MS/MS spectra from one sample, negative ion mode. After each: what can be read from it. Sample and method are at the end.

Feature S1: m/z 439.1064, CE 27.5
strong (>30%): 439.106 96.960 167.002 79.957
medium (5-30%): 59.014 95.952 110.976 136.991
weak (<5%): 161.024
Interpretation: C20H23O9S-; most likely C20H24O9S as [M-H]-. No structure assigned.
Peaks:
  439.106: precursor
  167.002: C4H7O5S-
  161.024: C9H5O3-
  136.991: C3H5O4S-
  110.976: CH3O4S-
  96.960: HO4S-
  59.014: C2H3O2-
Candidates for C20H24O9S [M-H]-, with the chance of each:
  0.13 COc1cc(CC2COC(c3ccc(O)c(OC)c3)C2COS(=O)(=O)O)ccc1O (in silico)
  0.05 COc1cc(C2c3cc(O)c(OC)cc3CC(CO)C2COS(=O)(=O)O)ccc1O
  0.82 something else

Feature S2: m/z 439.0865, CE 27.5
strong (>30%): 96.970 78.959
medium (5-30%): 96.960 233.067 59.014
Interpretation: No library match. Formula candidates: C12H24O15P-, score 0.57. Assuming C12H24O15P-: main product ions: 233.067 C9H13O7-, 96.970 H2O4P-, 78.959 O3P-, 59.014 C2H3O2-.

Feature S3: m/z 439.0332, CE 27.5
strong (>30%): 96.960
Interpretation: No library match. Formula candidates: C12H16N4O10PS-, score 0.30; C18H15O11S-, score 0.09.

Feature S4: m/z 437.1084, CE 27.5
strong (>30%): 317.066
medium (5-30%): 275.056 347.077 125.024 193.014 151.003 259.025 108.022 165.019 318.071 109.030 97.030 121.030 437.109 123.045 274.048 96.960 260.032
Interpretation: C20H21O11-; most likely C20H22O11 as [M-H]-. No structure assigned.
Peaks:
  437.109: precursor
  347.077: C17H15O8- loss of C3H6O3
  275.056: C14H11O6-
  259.025: C13H7O6-
  193.014: C9H5O5-
  165.019: C8H5O4-
  125.024: C6H5O3-
  123.045: C7H7O2-
  121.030: C7H5O2-
  109.030: C6H5O2-
  97.030: C5H5O2-
Candidates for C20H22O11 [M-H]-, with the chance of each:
  0.19 COc1cc(C(=O)c2c(O)cc(O)c(C3OC(CO)C(O)C(O)C3O)c2O)ccc1O (in silico)
  0.09 COC1=CC2C(=O)c3c(O)cc(O)c(C4OC(CO)C(O)C(O)C4O)c3OC2C=C1O
  0.07 Telephenone A, COc1ccc(C(=O)c2c(O)cc(O)c(C3OC(CO)C(O)C(O)C3O)c2O)cc1O
  0.65 something else

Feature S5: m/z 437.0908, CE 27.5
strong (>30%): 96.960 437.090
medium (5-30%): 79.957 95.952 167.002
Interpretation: C20H21O9S-; most likely C20H22O9S as [M-H]-. No structure assigned.
Peaks:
  437.090: precursor
  167.002: C4H7O5S-
  96.960: HO4S-
Candidates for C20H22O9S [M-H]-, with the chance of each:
  0.11 COc1cc(C2Oc3c(OC)cc(C=CCO)cc3C2COS(=O)(=O)O)ccc1O (in silico)
  0.03 COc1cc2ccc1Oc1cc(ccc1O)C(O)CC(=O)CCCC2OS(=O)(=O)O
  0.03 COc1cc(C2Oc3c(OC)cc(C4(O)CC4)cc3C2COS(=O)(=O)O)ccc1O (in silico)
  0.83 something else

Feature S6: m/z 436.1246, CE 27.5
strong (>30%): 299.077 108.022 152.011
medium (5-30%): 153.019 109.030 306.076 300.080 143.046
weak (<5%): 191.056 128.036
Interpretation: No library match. No confident formula. Small ions: 143.046 C5H7N2O3-, 109.030 C6H5O2-.

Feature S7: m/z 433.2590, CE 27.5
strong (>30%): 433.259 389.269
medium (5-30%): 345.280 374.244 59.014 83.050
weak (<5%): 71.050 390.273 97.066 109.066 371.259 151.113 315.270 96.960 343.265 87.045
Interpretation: Ion formula probably C25H37O6-.
Peaks:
  433.259: precursor
  389.269: C24H37O4- loss of CO2
  371.259: C24H35O3- loss of CH2O3
  345.280: C23H37O2- loss of C2O4
  343.265: C23H35O2- loss of C2H2O4
  315.270: C22H35O-
  151.113: C10H15O-
  109.066: C7H9O-
  97.066: C6H9O-
  87.045: C4H7O2-
  83.050: C5H7O-
  71.050: C4H7O-
  59.014: C2H3O2-

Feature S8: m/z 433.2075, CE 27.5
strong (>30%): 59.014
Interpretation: Ion formula probably C20H33O10-.
Peaks:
  59.014: C2H3O2-

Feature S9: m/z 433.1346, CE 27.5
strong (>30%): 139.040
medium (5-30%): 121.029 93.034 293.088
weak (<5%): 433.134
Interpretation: Tentatively OCc1ccc(OC2OC(COC3OCC(O)(CO)C3O)C(O)C(O)C2O)c(O)c1 or a related isomer (C18H26O12, [M-H]-). Likely class: Organooxygen compounds.
Peaks:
  433.134: precursor
  293.088: C11H17O9-
  139.040: C7H7O3-
  121.029: C7H5O2-
  93.034: C6H5O-
Candidates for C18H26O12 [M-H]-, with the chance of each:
  0.35 OCc1ccc(OC2OC(COC3OCC(O)(CO)C3O)C(O)C(O)C2O)c(O)c1
  0.65 something else

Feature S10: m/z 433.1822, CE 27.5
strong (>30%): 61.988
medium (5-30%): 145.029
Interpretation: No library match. Formula candidates: C18H29N2O10-, score 0.54.

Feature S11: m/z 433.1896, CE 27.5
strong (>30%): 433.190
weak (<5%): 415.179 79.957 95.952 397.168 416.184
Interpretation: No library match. No confident formula. Mass differences fit H2O to 415.179, 2 H2O to 397.168.

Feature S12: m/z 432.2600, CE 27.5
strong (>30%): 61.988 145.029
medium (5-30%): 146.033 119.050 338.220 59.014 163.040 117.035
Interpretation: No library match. No confident formula. Small ions: 119.050 C8H7O-, 59.014 C2H3O2-.

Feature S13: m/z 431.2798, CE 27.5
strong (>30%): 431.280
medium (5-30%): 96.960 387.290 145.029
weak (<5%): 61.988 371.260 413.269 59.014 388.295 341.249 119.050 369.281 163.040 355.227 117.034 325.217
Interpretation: The ion is C26H39O5-.
Peaks:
  431.280: precursor
  413.269: C26H37O4- loss of H2O
  387.290: C25H39O3- loss of CO2
  371.260: C24H35O3- loss of C2H4O2
  369.281: C25H37O2- loss of CH2O3
  341.249: C23H33O2- loss of C3H6O3
  325.217: C22H29O2-
  163.040: C9H7O3-
  145.029: C9H5O2-
  119.050: C8H7O-
  117.034: C8H5O-
  59.014: C2H3O2-

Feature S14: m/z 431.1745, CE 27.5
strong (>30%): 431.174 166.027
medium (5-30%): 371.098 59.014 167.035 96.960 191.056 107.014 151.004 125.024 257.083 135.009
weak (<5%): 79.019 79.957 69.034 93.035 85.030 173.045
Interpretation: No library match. No confident formula. Small ions: 125.024 C6H5O3-, 79.019 C5H3O-, 69.034 C4H5O-, 59.014 C2H3O2-.

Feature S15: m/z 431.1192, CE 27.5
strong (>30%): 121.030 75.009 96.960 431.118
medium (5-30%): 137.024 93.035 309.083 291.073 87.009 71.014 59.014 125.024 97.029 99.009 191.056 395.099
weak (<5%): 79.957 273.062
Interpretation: Ion formula probably C18H23O12-.
Peaks:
  431.118: precursor
  395.099: C18H19O10- loss of 2 H2O
  309.083: C11H17O10-
  291.073: C11H15O9-
  273.062: C11H13O8-
  191.056: C7H11O6-
  137.024: C7H5O3-
  125.024: C6H5O3-
  121.030: C7H5O2-
  99.009: C4H3O3-
  97.029: C5H5O2-
  93.035: C6H5O-
  87.009: C3H3O3-
  75.009: C2H3O3-
  71.014: C3H3O2-
  59.014: C2H3O2-

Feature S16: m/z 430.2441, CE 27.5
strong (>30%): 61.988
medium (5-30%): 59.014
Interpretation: Ion formula probably C21H36NO8-.
Peaks:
  59.014: C2H3O2-

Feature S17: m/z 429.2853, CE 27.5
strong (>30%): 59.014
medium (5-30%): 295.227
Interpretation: Ion formula probably C23H41O7-.
Peaks:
  59.014: C2H3O2-

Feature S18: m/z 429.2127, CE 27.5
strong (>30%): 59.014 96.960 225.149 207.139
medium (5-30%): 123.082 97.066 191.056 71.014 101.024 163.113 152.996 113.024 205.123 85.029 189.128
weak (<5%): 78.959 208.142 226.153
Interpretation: Ion formula probably C21H33O9-.
Peaks:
  225.149: C13H21O3-
  207.139: C13H19O2-
  205.123: C13H17O2-
  191.056: C7H11O6-
  189.128: C13H17O-
  163.113: C11H15O-
  123.082: C8H11O-
  113.024: C5H5O3-
  101.024: C4H5O3-
  97.066: C6H9O-
  85.029: C4H5O2-
  71.014: C3H3O2-
  59.014: C2H3O2-

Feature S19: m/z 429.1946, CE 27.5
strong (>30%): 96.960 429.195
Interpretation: C21H33O7S-; most likely C21H34O7S as [M-H]-. No structure assigned.
Peaks:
  429.195: precursor
  96.960: HO4S-
Candidates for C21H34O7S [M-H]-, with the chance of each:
  0.30 Ptilosteroid B, C=CC1C(O)CC2C3CCC4C(O)C(O)C(OS(=O)(=O)O)CC4(C)C3CCC12C
  0.15 ptilosteroid C, C=CC1CC(O)C2C3CCC4C(O)C(O)C(OS(=O)(=O)O)CC4(C)C3CCC12C
  0.06 CC12CCC(OS(=O)(=O)O)CC1CCC1C2CCC2(C)C1CCC2(O)C(=O)CO
  0.49 something else

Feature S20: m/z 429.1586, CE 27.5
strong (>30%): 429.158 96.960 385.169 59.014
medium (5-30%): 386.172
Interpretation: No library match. Formula candidates: C20H29O8S-, score 0.80. If right, neutral C20H30O8S, [M-H]-. Assuming C20H29O8S-: fragments: 385.169 C19H29O6S-, 96.960 HO4S-, 59.014 C2H3O2-. Mass differences fit CO2 to 385.169.

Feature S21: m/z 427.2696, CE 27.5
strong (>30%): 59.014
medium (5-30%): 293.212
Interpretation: Ion formula probably C23H39O7-.
Peaks:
  293.212: C18H29O3-
  59.014: C2H3O2-

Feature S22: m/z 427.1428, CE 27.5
strong (>30%): 96.960 301.181 303.196
medium (5-30%): 347.186 383.153 302.184 257.191
weak (<5%): 59.014 304.199
Interpretation: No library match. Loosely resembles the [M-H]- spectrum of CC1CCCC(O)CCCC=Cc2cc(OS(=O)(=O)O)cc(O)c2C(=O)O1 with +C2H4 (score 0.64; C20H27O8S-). Formula candidates: C20H27O8S-, score 0.75. If right, neutral C20H28O8S, [M-H]-. Assuming C20H27O8S-: fragments: 383.153 C19H27O6S-, 347.186 C20H27O5-, 303.196 C19H27O3-, 301.181 C19H25O3-, 257.191 C18H25O-, 96.960 HO4S-, 59.014 C2H3O2-. Mass differences fit SO3 to 347.186.

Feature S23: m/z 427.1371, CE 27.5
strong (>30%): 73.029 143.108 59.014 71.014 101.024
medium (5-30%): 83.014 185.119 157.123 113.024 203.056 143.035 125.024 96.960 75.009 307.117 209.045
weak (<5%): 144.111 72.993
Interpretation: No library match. No confident formula. Small ions: 143.108 C8H15O2-, 113.024 C5H5O3-, 101.024 C4H5O3-, 83.014 C4H3O2-, 75.009 C2H3O3-, 73.029 C3H5O2-, 71.014 C3H3O2-, 59.014 C2H3O2-.

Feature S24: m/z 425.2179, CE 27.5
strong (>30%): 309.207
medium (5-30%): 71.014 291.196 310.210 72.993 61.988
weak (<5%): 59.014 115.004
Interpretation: C22H33O8-; most likely C22H34O8 as [M-H]-. No structure assigned.
Peaks:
  309.207: C18H29O4-
  291.196: C18H27O3-
  115.004: C4H3O4-
  72.993: C2HO3-
  71.014: C3H3O2-
  59.014: C2H3O2-

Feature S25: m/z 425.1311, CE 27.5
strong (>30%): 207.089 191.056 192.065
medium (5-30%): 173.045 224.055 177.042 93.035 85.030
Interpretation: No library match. Formula candidates: C17H21N4O9-, score 0.64; C17H29O8S2-, score 0.12. If right, neutral C17H22N4O9, [M-H]-. Assuming C17H21N4O9-: assigned ions: 191.056 C7H11O6-, 173.045 C7H9O5-, 93.035 C6H5O-, 85.030 C4H5O2-.

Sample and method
Organism listed for the study: Coffea arabica
Mass spectrometer: Q Exactive
Project: Reference metabolome of Coffea arabica, several tissues, redundant spectra removed
